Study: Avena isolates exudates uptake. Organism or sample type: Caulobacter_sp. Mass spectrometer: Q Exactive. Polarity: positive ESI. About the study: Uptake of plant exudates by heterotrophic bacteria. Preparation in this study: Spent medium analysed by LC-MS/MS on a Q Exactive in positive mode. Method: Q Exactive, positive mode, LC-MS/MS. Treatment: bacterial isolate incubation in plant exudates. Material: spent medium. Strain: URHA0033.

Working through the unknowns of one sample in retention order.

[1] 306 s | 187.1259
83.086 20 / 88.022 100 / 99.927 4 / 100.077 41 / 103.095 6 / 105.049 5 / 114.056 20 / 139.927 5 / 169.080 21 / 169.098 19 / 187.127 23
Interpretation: Fragments with one fitting formula: 83.086 C6H11+. No confident formula. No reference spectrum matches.

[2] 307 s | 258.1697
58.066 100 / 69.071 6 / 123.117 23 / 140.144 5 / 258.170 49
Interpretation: Fragments with one fitting formula: 140.144 C9H18N+, 123.117 C9H15+, 69.071 C5H9+, 58.066 C3H8N+. No confident formula. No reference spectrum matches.

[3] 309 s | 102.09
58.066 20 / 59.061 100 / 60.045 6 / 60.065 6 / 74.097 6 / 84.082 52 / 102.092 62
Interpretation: Fragments with one fitting formula: 59.061 C2H7N2+, 58.066 C3H8N+. No confident formula. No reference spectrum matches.

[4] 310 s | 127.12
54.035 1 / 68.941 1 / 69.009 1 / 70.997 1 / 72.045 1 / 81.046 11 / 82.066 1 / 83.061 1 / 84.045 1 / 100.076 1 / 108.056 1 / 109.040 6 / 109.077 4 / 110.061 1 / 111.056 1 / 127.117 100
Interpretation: No confident formula. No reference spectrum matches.

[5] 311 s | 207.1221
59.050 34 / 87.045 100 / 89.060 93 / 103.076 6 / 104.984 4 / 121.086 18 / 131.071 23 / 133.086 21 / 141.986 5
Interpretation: Fragments with one fitting formula: 121.086 C5H13O3+, 89.060 C4H9O2+, 87.045 C4H7O2+, 59.050 C3H7O+. Often a marker: 89.060 (polyethylene glycol unit); isomers are possible. No confident formula. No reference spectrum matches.

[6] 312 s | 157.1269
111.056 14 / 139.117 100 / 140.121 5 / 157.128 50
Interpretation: No confident formula. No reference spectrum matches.

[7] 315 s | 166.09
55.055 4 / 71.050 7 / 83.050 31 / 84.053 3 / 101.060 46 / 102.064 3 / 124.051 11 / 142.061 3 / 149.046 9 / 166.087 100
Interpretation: No confident formula. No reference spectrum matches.

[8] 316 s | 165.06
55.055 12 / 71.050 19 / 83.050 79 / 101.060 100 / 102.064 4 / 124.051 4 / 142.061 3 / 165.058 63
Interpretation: Fragments with one fitting formula: 71.050 C4H7O+, 55.055 C4H7+. No confident formula. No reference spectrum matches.

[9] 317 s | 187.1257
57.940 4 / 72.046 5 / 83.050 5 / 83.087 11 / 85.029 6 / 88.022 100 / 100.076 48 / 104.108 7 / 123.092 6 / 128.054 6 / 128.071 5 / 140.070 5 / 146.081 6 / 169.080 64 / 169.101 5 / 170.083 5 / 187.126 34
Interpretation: Fragments with one fitting formula: 83.087 C6H11+. No confident formula. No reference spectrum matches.

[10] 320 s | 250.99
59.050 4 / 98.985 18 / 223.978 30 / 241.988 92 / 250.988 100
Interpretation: Likely inorganic or metal-containing ion.

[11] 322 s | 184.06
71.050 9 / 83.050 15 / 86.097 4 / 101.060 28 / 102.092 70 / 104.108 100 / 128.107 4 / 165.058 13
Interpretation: Fragments with one fitting formula: 101.060 C5H9O2+, 83.050 C5H7O+, 71.050 C4H7O+. No confident formula. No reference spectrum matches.

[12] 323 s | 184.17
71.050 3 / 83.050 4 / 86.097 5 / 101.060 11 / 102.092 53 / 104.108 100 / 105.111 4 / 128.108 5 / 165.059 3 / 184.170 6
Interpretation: Fragments with one fitting formula: 104.108 C5H14NO+, 102.092 C5H12NO+, 86.097 C5H12N+. Often a marker: 104.108 (choline); isomers are possible. No confident formula. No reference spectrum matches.

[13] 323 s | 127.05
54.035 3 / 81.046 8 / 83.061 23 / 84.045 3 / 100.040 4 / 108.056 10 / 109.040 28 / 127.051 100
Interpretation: Fragments with one fitting formula: 109.040 C5H5N2O+, 100.040 C4H6NO2+, 84.045 C4H6NO+, 83.061 C4H7N2+, 81.046 C4H5N2+, 54.035 C3H4N+. No confident formula. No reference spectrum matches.

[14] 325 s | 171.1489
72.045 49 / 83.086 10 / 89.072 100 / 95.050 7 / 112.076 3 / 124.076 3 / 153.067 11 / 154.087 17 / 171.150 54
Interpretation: Fragments with one fitting formula: 89.072 C3H9N2O+, 83.086 C6H11+, 72.045 C3H6NO+. No confident formula. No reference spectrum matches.

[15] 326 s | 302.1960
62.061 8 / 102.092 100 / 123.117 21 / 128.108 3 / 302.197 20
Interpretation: Fragments with one fitting formula: 123.117 C9H15+, 102.092 C5H12NO+, 62.061 C2H8NO+. No confident formula. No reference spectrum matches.
